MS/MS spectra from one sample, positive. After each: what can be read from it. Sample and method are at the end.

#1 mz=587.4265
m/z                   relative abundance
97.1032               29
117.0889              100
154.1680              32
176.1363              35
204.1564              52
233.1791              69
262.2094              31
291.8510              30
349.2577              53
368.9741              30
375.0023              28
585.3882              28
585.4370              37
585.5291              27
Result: Tentative composition C36H59O6+. This scan alone may not settle the call. Observed at 9.3 min.

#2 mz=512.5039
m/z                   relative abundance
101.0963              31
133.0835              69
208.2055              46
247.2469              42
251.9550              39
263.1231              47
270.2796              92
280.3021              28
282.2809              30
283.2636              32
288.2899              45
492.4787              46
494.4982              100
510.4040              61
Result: Tentative composition C32H66NO3+. Observed at 9.3 min.

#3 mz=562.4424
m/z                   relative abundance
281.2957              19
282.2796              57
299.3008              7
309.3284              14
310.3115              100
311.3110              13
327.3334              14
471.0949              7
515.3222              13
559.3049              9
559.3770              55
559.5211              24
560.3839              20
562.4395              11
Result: Tentative composition C32H61NNaO5+. Another ion of the same compound would help confirm this. Observed at 9.3 min.

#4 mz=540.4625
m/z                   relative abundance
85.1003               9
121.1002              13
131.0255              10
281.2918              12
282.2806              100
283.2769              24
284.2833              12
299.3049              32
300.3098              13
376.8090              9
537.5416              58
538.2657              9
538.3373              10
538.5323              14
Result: Tentative composition C32H62NO5+. This scan alone may not settle the call. Observed at 9.3 min.

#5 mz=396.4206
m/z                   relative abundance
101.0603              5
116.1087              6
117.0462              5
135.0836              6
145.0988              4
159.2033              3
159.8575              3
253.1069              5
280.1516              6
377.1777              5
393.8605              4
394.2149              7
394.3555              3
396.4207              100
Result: Tentative composition C26H54NO+. This scan alone may not settle the call. Observed at 9.4 min.

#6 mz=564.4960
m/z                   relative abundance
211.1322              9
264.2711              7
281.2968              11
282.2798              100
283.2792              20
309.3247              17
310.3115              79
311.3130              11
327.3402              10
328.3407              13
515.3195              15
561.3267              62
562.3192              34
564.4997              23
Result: The ion is C33H67NNaO4+. Another ion of the same compound would help confirm this. Observed at 9.4 min.

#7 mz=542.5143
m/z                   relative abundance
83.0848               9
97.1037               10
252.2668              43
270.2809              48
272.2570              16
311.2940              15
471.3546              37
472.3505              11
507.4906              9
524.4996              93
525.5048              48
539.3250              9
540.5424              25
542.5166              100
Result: Likely the lipid Cer 33:0;O3 (C33H67NO4, [M+H]+). Observed at 9.4 min.

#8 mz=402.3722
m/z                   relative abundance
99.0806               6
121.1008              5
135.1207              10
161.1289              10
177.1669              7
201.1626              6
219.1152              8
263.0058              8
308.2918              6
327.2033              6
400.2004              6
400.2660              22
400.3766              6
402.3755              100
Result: Small ions: 121.1008 C9H13+, 99.0806 C6H11O+. Observed at 9.4 min.

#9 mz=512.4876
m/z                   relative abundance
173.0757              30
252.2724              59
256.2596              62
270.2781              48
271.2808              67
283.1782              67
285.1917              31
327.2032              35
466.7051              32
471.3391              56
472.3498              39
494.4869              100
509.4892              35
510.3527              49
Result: Unknown. Observed at 9.4 min.

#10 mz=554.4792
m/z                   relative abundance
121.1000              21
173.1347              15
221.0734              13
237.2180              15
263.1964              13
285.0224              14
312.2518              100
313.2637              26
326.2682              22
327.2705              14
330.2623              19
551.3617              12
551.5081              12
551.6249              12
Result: Tentative composition C33H64NO5+. Observed at 9.5 min.

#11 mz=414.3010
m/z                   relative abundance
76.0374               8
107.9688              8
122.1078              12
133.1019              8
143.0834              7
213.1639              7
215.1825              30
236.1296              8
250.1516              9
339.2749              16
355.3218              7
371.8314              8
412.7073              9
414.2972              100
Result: Tentative composition C26H40NO3+. Observed at 9.5 min.

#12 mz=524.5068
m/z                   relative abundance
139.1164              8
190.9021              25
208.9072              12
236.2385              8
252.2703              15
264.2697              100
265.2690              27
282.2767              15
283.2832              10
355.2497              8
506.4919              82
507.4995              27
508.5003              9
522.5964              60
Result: Tentatively the lipid Cer 33:1;O2 (C33H65NO3, [M+H]+). Observed at 9.5 min.

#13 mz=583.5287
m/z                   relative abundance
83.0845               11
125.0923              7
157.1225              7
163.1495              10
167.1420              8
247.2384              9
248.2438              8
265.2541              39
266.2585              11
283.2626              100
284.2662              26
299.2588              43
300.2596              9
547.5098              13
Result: Likely formula C36H70O5 ([M+H]+, ion C36H71O5+). This scan alone may not settle the call. Observed at 9.5 min.

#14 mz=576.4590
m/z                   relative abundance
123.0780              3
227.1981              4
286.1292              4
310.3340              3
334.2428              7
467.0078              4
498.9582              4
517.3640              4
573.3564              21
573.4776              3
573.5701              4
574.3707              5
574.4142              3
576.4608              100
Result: Tentative composition C33H63NNaO5+. Another ion of the same compound would help confirm this. Observed at 9.5 min.

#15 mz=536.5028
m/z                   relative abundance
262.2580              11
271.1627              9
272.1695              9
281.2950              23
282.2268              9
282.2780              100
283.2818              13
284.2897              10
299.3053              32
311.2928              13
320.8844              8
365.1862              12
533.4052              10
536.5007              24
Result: Likely formula C34H65NO3 ([M+H]+, ion C34H66NO3+). Observed at 9.5 min.

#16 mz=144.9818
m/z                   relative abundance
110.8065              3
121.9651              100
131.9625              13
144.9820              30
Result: Tentative composition C2H7ClO3P+. This scan alone may not settle the call. Much of the strong signal is not assigned to this ion. Observed at 9.6 min.

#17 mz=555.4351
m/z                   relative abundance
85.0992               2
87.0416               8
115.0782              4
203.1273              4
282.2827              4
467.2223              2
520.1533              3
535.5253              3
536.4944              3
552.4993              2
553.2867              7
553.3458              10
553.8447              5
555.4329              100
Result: No annotation. Observed at 9.6 min.

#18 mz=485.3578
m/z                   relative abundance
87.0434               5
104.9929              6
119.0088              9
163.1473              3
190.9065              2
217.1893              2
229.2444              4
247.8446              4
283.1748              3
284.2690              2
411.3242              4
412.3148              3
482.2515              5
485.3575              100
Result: Small ions: 163.1473 C12H19+, 87.0434 C4H7O2+. Observed at 9.7 min.

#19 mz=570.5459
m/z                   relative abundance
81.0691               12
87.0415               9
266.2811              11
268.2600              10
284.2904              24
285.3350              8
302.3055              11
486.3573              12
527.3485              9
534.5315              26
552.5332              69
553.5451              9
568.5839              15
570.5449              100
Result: Neutral losses: H2O to 552.5332. Likely the lipid Cer 35:0;O3 (C35H71NO4, [M+H]+). Observed at 9.7 min.

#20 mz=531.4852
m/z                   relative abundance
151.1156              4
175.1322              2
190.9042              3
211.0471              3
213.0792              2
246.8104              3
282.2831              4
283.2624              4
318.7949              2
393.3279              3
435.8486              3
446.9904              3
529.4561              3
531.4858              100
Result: Tentative composition C32H64N2NaO2+. Another ion of the same compound would help confirm this. Observed at 9.7 min.

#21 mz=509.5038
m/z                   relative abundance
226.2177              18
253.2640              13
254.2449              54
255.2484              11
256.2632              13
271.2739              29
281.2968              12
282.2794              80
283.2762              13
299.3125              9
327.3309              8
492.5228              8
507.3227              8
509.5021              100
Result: Tentatively N-[2-(tetradecanoylamino)ethyl]hexadecanamide, CCCCCCCCCCCCCCCC(=O)NCCNC(=O)CCCCCCCCCCCCC or a related isomer (C32H64N2O2, [M+H]+). This scan alone may not settle the call. Observed at 9.7 min.
Structure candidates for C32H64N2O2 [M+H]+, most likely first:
N-[2-(tetradecanoylamino)ethyl]hexadecanamide, CCCCCCCCCCCCCCCC(=O)NCCNC(=O)CCCCCCCCCCCCC 61%
not listed 39%

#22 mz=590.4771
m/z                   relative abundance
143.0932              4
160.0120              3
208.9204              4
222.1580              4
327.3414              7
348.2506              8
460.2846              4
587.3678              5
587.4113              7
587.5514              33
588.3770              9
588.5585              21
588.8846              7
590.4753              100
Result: Tentative composition C34H65NNaO5+. Another ion of the same compound would help confirm this. Observed at 9.7 min.

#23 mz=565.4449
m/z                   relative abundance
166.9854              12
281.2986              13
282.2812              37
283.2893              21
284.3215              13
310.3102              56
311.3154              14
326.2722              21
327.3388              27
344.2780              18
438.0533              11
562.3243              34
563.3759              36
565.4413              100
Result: Tentative composition C32H62NaO6+. Another ion of the same compound would help confirm this. Much of the strong signal is not assigned to this ion. Observed at 9.7 min.

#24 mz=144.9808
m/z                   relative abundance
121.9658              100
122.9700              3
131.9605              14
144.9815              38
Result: Likely inorganic or metal-containing ion. Observed at 9.8 min.

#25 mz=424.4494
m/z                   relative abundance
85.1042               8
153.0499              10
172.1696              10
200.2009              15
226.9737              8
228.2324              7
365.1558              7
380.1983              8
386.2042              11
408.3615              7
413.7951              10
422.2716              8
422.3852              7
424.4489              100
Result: Tentative composition C28H58NO+. This scan alone may not settle the call. Observed at 10.0 min.

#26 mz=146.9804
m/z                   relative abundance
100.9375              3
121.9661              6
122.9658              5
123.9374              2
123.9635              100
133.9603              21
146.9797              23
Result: Likely inorganic or metal-containing ion. Observed at 10.0 min.

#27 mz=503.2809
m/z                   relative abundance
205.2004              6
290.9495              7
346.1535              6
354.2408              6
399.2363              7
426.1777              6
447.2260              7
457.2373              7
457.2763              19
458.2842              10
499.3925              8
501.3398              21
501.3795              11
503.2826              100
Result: Neutral losses: CH2O2 to 457.2763, C2H6O to 457.2373. Observed at 10.0 min.

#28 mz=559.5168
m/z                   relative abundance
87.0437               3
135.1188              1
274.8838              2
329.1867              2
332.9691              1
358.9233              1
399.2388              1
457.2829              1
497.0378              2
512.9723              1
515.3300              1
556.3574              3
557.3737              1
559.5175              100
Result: Tentative composition C34H68N2NaO2+. Another ion of the same compound would help confirm this. Observed at 10.4 min.

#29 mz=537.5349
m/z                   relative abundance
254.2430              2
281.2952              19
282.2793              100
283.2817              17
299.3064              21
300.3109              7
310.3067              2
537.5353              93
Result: Tentatively N-[2-(hexadecanoylamino)ethyl]hexadecanamide, CCCCCCCCCCCCCCCC(=O)NCCNC(=O)CCCCCCCCCCCCCCC or a related isomer (C34H68N2O2, [M+H]+). Likely class: Fatty Acyls. Observed at 10.5 min.
Structure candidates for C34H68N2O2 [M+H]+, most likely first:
N-[2-(hexadecanoylamino)ethyl]hexadecanamide, CCCCCCCCCCCCCCCC(=O)NCCNC(=O)CCCCCCCCCCCCCCC 68%
not listed 32%

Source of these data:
Source: Homo sapiens
Acquired on: maXis
Study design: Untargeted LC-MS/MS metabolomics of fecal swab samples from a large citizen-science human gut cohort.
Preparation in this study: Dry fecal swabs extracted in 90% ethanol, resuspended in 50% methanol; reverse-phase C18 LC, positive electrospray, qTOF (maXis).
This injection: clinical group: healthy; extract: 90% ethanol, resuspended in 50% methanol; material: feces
Title: AmericanGut3K dataset
